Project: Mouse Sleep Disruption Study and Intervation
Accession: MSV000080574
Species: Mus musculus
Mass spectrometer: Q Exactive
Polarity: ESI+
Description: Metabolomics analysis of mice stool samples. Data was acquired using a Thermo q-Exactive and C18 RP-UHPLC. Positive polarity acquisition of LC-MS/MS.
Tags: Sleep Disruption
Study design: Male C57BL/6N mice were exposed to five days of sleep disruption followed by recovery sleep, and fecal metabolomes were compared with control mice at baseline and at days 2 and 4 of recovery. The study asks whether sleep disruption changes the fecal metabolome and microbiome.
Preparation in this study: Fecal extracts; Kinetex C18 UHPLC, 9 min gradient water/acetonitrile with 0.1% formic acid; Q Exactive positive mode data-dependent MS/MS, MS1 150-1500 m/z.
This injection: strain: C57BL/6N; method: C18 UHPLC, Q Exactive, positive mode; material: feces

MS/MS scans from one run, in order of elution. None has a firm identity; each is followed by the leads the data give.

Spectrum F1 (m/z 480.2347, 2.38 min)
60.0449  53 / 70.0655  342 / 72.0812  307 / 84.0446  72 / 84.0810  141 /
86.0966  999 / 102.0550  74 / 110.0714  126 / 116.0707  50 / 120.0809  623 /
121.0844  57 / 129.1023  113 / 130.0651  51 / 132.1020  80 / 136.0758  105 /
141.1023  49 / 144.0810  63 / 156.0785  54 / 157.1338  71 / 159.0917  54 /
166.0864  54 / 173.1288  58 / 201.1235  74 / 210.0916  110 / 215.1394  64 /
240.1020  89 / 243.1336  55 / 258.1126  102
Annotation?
Small ions: 86.0966 C5H12N+, 72.0812 C4H10N+, 70.0655 C4H8N+. Possible markers: 86.0966 (leucine or isoleucine immonium), 70.0655 (proline immonium). Tentative formulas, best first: C23H34N3O8+ 0.10.

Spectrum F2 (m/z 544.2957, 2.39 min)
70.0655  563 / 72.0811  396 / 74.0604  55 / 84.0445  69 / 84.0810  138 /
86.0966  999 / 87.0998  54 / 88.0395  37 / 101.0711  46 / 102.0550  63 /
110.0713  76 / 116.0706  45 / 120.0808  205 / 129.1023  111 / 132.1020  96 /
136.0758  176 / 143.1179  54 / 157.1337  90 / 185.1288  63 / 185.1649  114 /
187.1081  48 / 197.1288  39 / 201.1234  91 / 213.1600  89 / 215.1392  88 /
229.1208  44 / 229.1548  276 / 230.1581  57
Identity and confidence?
Fragments: 86.0966 C5H12N+, 70.0655 C4H8N+. Best ion formula, uncertain: C24H42N5O9+.

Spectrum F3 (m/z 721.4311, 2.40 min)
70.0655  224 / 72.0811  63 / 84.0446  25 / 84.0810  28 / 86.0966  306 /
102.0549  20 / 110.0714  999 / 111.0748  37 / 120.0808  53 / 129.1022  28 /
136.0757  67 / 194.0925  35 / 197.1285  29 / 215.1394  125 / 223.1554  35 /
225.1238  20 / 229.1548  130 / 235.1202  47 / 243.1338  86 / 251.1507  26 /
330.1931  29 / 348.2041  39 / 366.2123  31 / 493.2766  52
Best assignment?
Small ions: 86.0966 C5H12N+, 72.0811 C4H10N+, 70.0655 C4H8N+. Possible markers: 86.0966 (leucine or isoleucine immonium), 70.0655 (proline immonium).

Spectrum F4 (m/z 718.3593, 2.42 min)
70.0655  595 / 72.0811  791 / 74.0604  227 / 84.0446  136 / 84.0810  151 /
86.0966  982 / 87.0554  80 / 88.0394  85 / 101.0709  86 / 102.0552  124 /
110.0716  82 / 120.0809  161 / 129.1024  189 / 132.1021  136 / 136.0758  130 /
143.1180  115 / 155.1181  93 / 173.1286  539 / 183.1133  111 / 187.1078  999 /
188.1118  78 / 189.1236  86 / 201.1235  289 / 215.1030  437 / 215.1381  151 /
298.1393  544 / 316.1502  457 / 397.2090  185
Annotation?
Small ions: 86.0966 C5H12N+, 72.0811 C4H10N+, 70.0655 C4H8N+. Possible markers: 86.0966 (leucine or isoleucine immonium), 70.0655 (proline immonium).

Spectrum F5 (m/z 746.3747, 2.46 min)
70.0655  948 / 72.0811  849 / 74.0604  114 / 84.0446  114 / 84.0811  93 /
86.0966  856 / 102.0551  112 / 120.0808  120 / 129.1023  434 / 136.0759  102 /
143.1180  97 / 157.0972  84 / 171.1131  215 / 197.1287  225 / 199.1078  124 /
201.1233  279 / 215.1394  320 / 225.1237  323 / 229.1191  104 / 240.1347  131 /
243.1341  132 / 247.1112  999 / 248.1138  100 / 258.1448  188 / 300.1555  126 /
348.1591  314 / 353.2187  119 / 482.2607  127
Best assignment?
Best ion formula, uncertain: C32H56N7O11S+.

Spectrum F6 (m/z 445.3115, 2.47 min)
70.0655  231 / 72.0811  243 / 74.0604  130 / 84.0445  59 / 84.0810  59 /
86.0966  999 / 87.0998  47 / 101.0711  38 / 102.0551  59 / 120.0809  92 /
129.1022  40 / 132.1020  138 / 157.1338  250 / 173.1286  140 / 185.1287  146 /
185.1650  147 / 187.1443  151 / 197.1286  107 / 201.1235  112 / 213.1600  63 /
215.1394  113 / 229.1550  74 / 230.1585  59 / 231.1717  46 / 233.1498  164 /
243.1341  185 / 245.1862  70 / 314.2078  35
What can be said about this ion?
Small ions: 157.1338 C8H17N2O+, 86.0966 C5H12N+, 72.0811 C4H10N+. Possible markers: 86.0966 (leucine or isoleucine immonium).

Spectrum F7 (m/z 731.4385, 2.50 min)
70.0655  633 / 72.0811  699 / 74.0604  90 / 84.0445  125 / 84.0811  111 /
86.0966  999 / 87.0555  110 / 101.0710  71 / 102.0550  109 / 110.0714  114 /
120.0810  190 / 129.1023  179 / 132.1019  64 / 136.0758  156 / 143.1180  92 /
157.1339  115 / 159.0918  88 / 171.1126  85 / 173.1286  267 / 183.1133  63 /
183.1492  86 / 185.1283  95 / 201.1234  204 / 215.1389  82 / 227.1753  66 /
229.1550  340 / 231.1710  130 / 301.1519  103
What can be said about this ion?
Small ions: 86.0966 C5H12N+, 72.0811 C4H10N+, 70.0655 C4H8N+. Possible markers: 70.0655 (proline immonium).

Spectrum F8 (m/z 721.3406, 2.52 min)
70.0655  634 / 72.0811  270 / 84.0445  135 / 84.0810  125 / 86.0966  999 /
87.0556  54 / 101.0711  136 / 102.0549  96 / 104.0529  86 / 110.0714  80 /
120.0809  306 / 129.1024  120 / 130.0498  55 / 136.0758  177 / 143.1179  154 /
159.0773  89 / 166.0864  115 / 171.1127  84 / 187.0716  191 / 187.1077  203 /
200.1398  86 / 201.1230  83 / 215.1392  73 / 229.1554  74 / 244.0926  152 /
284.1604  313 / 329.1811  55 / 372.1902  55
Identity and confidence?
Small ions: 86.0966 C5H12N+, 72.0811 C4H10N+, 70.0655 C4H8N+. Possible markers: 86.0966 (leucine or isoleucine immonium), 70.0655 (proline immonium).

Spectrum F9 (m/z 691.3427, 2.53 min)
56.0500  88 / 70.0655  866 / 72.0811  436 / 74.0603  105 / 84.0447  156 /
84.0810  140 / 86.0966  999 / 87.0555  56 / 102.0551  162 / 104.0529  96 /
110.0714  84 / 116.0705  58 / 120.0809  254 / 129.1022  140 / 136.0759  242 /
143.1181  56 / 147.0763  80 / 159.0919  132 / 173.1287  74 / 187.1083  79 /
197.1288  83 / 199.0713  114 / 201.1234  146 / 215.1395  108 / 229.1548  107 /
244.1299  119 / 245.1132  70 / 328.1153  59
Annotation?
Small ions: 86.0966 C5H12N+, 72.0811 C4H10N+, 70.0655 C4H8N+. Possible markers: 86.0966 (leucine or isoleucine immonium), 70.0655 (proline immonium).

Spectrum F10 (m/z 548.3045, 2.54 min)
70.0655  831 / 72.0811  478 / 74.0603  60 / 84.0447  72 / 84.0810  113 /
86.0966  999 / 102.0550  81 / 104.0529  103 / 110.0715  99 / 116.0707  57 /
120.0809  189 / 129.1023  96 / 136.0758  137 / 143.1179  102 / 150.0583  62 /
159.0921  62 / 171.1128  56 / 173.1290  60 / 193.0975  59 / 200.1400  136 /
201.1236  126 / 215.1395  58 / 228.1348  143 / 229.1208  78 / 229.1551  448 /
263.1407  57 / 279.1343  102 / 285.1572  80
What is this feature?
Small ions: 86.0966 C5H12N+, 72.0811 C4H10N+, 70.0655 C4H8N+. Possible markers: 86.0966 (leucine or isoleucine immonium), 70.0655 (proline immonium).

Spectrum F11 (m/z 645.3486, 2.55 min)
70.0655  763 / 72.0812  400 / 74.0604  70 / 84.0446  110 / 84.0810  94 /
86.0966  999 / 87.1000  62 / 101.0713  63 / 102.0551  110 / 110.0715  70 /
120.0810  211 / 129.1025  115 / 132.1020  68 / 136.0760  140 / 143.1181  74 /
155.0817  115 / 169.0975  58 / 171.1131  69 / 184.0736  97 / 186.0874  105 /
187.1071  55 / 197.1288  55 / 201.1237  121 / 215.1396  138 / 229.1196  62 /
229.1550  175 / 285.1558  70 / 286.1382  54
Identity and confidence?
Best ion formula, uncertain: C28H49N6O11+. This scan alone may not settle the call.

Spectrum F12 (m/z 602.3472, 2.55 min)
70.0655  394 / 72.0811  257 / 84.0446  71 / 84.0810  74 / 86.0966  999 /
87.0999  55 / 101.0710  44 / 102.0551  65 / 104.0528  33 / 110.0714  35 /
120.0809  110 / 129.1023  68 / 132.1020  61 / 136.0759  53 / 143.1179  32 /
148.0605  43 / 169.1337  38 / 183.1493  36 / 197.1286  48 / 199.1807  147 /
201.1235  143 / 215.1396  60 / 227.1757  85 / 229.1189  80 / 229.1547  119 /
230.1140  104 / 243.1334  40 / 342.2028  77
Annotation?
Small ions: 86.0966 C5H12N+, 72.0811 C4H10N+, 70.0655 C4H8N+. Possible markers: 86.0966 (leucine or isoleucine immonium), 70.0655 (proline immonium).

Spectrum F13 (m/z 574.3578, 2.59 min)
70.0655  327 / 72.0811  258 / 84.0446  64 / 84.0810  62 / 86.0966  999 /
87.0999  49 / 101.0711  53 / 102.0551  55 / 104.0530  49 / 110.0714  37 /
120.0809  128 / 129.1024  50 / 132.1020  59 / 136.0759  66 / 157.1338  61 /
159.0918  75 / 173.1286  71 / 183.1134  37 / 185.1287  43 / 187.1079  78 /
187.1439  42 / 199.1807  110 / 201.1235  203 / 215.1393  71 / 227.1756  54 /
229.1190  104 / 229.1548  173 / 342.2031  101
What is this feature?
Small ions: 86.0966 C5H12N+, 72.0811 C4H10N+, 70.0655 C4H8N+. Possible markers: 86.0966 (leucine or isoleucine immonium), 70.0655 (proline immonium).

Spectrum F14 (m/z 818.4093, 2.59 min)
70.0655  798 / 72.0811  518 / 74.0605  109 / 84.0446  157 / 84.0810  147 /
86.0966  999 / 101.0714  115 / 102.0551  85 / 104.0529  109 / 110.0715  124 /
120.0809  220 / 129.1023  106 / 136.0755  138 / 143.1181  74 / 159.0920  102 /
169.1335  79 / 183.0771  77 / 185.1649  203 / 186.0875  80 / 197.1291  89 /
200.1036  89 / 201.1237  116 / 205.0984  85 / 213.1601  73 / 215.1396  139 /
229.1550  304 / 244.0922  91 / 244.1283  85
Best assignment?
Small ions: 86.0966 C5H12N+, 72.0811 C4H10N+, 70.0655 C4H8N+. Possible markers: 86.0966 (leucine or isoleucine immonium), 70.0655 (proline immonium).

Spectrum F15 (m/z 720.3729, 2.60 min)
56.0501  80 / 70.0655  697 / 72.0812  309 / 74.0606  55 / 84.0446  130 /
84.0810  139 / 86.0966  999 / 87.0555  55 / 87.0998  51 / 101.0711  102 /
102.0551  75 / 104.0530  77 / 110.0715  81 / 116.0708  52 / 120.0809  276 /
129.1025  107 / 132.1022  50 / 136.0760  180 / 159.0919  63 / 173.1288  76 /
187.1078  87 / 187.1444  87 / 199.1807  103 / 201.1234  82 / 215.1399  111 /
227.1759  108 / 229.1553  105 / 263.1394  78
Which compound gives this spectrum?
Small ions: 86.0966 C5H12N+, 72.0812 C4H10N+, 70.0655 C4H8N+. Possible markers: 86.0966 (leucine or isoleucine immonium), 70.0655 (proline immonium).

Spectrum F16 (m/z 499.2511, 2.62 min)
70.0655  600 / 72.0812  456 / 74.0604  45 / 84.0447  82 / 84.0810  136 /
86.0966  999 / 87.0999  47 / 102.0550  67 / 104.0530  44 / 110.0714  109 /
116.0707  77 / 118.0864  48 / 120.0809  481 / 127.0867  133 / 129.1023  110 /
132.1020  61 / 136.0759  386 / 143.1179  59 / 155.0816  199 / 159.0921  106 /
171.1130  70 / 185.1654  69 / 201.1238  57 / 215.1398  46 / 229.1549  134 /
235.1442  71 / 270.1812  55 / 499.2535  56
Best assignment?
Best ion formula, uncertain: C24H36N4NaO6+. This ion alone may not settle the call.

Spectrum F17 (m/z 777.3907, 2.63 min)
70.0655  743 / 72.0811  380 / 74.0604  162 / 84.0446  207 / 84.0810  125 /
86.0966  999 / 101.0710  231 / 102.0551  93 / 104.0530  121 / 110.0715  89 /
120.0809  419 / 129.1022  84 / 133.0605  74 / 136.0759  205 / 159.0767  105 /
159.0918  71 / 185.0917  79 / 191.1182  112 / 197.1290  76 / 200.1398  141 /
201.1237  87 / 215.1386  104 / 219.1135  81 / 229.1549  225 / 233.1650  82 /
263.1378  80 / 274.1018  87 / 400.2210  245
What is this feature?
Small ions: 86.0966 C5H12N+, 72.0811 C4H10N+, 70.0655 C4H8N+. Possible markers: 86.0966 (leucine or isoleucine immonium), 70.0655 (proline immonium).

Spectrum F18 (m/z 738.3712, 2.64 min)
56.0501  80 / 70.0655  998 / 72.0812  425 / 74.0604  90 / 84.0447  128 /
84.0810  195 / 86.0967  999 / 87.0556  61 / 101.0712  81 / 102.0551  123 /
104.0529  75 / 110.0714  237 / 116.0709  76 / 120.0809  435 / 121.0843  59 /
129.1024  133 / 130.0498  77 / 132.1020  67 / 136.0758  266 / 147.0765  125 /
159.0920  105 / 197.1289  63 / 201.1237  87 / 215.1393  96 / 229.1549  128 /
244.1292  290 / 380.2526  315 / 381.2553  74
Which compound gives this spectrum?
Small ions: 86.0967 C5H12N+, 72.0812 C4H10N+, 70.0655 C4H8N+. Possible markers: 86.0967 (leucine or isoleucine immonium), 70.0655 (proline immonium).

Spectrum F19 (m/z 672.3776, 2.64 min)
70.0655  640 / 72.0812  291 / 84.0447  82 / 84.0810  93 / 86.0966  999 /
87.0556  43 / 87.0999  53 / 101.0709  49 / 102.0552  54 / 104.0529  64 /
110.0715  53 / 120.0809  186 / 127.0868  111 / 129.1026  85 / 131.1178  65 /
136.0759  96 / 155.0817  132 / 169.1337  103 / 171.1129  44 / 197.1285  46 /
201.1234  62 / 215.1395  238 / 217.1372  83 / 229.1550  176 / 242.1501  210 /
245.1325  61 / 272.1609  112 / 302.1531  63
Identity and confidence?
Small ions: 86.0966 C5H12N+, 72.0812 C4H10N+, 70.0655 C4H8N+. Possible markers: 86.0966 (leucine or isoleucine immonium), 70.0655 (proline immonium).
